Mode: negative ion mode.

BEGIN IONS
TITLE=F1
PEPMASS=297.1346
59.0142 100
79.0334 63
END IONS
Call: The ion is C15H21O6-. A better scan would help confirm this. The spectrum may be mixed. RT 8.1 min. Energy setting: 30.
Peaks:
  59.0142 C2H3O2-

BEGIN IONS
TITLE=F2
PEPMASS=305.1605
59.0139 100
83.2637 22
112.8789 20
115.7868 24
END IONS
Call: The ion is C14H25O7-. A better scan would help confirm this. RT 8.1 min. Energy setting: 30.
Peaks:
  59.0139 C2H3O2-

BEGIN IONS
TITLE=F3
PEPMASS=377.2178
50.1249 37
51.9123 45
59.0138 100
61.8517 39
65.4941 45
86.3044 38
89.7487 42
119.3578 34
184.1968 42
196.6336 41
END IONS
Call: Ion formula probably C18H33O8-. Much of the strong signal is not assigned to this ion. RT 8.1 min. Energy setting: 30.

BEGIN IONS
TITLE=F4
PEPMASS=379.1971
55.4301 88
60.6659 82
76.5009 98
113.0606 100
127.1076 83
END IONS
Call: Ion formula probably C17H31O9-. A better scan would help confirm this. Much of the strong signal is not assigned to this ion. RT 8.1 min. Energy setting: 30.

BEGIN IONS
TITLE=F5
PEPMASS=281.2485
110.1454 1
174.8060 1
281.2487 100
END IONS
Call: The ion is C18H33O2-. A better scan would help confirm this. RT 8.1 min. Energy setting: 30.

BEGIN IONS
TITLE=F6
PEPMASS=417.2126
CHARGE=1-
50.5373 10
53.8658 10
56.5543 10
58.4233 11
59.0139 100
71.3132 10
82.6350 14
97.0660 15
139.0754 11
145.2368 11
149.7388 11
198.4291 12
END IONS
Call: Ion formula probably C20H33O9-. The spectrum may be mixed. RT 8.1 min. Energy setting: 30.
Peaks:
  59.0139 C2H3O2-
  97.0660 C6H9O-

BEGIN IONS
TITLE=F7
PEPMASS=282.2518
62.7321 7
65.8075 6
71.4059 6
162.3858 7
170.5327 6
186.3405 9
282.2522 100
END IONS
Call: Ion formula probably C18H33O2-. What was isolated is the M+1 isotope of that ion. RT 8.1 min. Energy setting: 30.

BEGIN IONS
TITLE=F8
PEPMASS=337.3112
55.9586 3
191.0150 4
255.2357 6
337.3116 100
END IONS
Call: The ion is C22H41O2-. A better scan would help confirm this. RT 8.1 min. Energy setting: 30.

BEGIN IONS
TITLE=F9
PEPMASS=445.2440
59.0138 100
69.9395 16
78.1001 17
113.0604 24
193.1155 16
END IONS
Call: Ion formula probably C22H37O9-. A better scan would help confirm this. The spectrum may be mixed. RT 8.1 min. Energy setting: 30.
Peaks:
  59.0138 C2H3O2-
  113.0604 C6H9O2-

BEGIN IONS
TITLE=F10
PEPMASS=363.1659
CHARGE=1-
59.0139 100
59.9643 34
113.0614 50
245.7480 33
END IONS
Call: Ion formula probably C16H27O9-. The spectrum may be mixed. RT 8.1 min. Energy setting: 30.
Peaks:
  59.0139 C2H3O2-
  113.0614 C6H9O2-

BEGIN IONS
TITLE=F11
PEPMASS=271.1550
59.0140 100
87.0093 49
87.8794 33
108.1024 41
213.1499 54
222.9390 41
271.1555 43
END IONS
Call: Ion formula probably C14H23O5-. The spectrum may be mixed. RT 8.1 min. Energy setting: 30.
Peaks:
  59.0140 C2H3O2-
  87.0093 C3H3O3-
  213.1499 C12H21O3- (C2H2O2 lost)
  271.1555 precursor

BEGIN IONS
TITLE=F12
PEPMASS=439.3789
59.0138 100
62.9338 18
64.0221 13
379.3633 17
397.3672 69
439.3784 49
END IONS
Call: Likely formula C27H52O4 ([M-H]-, ion C27H51O4-). RT 8.1 min. Energy setting: 30.

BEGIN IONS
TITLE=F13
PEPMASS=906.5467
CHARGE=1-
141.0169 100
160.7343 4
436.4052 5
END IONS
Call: Ion formula probably C47H82NNaO12P-. Another ion of the same compound would help confirm this. RT 8.1 min. Energy setting: 30.
Peaks:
  141.0169 C4H6NaO4-

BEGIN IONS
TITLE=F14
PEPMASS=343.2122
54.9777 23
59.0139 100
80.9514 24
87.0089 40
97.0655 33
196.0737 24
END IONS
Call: Ion formula probably C18H31O6-. The spectrum may be mixed. RT 8.1 min. Energy setting: 30.
Peaks:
  59.0139 C2H3O2-
  87.0089 C3H3O3-
  97.0655 C6H9O-
  196.0737 C10H12O4-•

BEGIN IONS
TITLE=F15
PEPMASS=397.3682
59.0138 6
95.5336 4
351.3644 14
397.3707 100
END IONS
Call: The ion is C25H49O3-. The spectrum may be mixed. RT 8.1 min. Energy setting: 30.

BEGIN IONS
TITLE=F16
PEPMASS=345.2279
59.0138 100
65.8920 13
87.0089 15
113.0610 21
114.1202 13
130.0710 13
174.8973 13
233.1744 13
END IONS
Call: Ion formula probably C18H33O6-. The spectrum may be mixed. RT 8.1 min. Energy setting: 30.
Peaks:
  59.0138 C2H3O2-
  87.0089 C3H3O3-
  113.0610 C6H9O2-

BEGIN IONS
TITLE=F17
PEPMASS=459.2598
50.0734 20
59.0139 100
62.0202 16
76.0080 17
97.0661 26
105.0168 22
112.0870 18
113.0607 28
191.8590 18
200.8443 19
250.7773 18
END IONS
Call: Ion formula probably C23H39O9-. A better scan would help confirm this. The spectrum may be mixed. RT 8.1 min. Energy setting: 30.
Peaks:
  59.0139 C2H3O2-
  97.0661 C6H9O-
  113.0607 C6H9O2-

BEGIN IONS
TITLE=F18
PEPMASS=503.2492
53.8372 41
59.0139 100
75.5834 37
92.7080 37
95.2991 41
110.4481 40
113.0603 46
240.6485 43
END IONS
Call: Ion formula probably C24H39O11-. Another ion of the same compound would help confirm this. Much of the strong signal is not assigned to this ion. The spectrum may be mixed. RT 8.1 min. Energy setting: 30.

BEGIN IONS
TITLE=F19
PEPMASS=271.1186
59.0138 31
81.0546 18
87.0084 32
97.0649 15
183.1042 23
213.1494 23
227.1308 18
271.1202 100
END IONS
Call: Ion formula probably C13H19O6-. A better scan would help confirm this. RT 8.1 min. Energy setting: 30.

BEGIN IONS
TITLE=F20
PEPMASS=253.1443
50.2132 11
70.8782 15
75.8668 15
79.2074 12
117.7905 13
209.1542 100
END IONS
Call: Likely formula C14H22O4 ([M-H]-, ion C14H21O4-). A better scan would help confirm this. The spectrum may be mixed. RT 8.1 min. Energy setting: 30.
Structure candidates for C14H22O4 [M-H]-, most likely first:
  C=C1C(=O)OC(CCCCCCCC)C1C(=O)O 0.23
  4-methyl-2-octyl-5-oxo-2H-furan-3-carboxylic acid, CCCCCCCCC1OC(=O)C(C)=C1C(=O)O 0.03
  something else 0.74
Peaks:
  209.1542 C13H21O2- (CO2 lost)

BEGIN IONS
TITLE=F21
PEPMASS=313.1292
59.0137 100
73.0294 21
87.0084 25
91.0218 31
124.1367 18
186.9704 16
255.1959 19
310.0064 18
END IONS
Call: Ion formula probably C15H21O7-. A better scan would help confirm this. The spectrum may be mixed. RT 8.1 min. Energy setting: 30.
Peaks:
  59.0137 C2H3O2-
  73.0294 C3H5O2-
  87.0084 C3H3O3-

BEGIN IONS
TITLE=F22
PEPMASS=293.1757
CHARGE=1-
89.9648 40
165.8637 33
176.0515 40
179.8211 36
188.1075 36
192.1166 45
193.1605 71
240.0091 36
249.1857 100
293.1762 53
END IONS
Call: Ion formula probably C17H25O4-. RT 8.1 min. Energy setting: 30.

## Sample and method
Instrument: Thermo Orbitrap ID-X Tribrid
Study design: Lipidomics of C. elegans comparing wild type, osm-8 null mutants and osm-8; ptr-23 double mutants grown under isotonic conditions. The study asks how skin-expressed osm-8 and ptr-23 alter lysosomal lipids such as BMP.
Run type: pooled QC
Method: negative mode lipidomics, C18
Sample: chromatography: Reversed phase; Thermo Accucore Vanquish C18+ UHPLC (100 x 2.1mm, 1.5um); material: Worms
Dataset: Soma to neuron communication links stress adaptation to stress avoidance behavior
